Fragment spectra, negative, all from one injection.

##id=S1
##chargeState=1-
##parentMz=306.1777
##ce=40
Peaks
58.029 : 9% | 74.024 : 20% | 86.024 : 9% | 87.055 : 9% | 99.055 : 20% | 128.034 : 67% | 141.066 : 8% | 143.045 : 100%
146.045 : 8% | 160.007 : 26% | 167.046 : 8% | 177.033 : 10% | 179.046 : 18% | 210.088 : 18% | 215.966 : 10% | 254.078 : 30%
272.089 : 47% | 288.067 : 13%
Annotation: No annotation. The spectrum may be mixed. Observed at 2.0 min.

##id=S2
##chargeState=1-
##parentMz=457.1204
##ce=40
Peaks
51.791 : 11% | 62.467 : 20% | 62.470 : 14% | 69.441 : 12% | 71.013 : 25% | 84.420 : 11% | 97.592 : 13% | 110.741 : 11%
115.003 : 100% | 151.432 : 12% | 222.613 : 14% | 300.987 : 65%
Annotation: The ion is C16H25O15-. Some main peaks are unassigned, so the spectrum may be mixed. Observed at 2.0 min.

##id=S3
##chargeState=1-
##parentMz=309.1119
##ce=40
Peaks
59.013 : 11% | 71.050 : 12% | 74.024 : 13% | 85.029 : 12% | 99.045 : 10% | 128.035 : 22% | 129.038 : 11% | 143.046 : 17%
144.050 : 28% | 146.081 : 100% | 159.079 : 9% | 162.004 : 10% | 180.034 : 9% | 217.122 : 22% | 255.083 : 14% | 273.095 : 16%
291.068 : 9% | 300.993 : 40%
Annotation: No annotation. The spectrum may be mixed. Observed at 2.0 min.

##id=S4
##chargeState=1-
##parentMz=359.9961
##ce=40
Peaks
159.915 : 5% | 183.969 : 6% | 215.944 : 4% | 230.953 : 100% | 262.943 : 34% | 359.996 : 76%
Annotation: Likely inorganic or metal-containing ion. (p = 0.80). Observed at 2.0 min.

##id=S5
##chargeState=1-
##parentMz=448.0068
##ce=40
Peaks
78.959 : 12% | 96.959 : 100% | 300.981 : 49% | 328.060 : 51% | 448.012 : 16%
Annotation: Likely inorganic or metal-containing ion. (p = 0.80). Observed at 2.0 min.

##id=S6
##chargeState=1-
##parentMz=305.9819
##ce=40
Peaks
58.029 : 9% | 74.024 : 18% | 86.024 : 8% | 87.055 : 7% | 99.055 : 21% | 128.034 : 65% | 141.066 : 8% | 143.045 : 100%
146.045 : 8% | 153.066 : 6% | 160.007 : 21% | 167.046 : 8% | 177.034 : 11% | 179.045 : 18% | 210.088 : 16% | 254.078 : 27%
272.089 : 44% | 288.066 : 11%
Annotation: Not annotated. The spectrum may be mixed. Observed at 2.0 min.

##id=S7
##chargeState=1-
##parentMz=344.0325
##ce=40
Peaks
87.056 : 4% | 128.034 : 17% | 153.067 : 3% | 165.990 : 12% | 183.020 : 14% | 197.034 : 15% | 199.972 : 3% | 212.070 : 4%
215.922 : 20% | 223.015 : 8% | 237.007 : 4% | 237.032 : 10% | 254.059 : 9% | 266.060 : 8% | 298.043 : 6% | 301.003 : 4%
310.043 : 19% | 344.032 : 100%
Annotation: Neutral losses: H2S to 310.043. Observed at 2.0 min.

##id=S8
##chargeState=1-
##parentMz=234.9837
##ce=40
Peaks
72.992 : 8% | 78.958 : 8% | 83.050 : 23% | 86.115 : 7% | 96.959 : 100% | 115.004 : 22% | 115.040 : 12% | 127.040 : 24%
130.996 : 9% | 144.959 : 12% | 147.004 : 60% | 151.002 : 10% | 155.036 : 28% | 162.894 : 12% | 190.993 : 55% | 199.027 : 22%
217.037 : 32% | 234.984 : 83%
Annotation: Neutral losses: CO2 to 190.993. The spectrum may be mixed. Observed at 2.0 min.

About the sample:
Organism: Triticum aestivum
Mass spectrometer: Thermo Q Exactive HF-X Orbitrap
Strain: Zhengmai 7698
Material: grain
Extract: 80% methanol
Method: negative polarity, C18
Sample: sample source: wheat grains; cultivar: ZM7698
Project: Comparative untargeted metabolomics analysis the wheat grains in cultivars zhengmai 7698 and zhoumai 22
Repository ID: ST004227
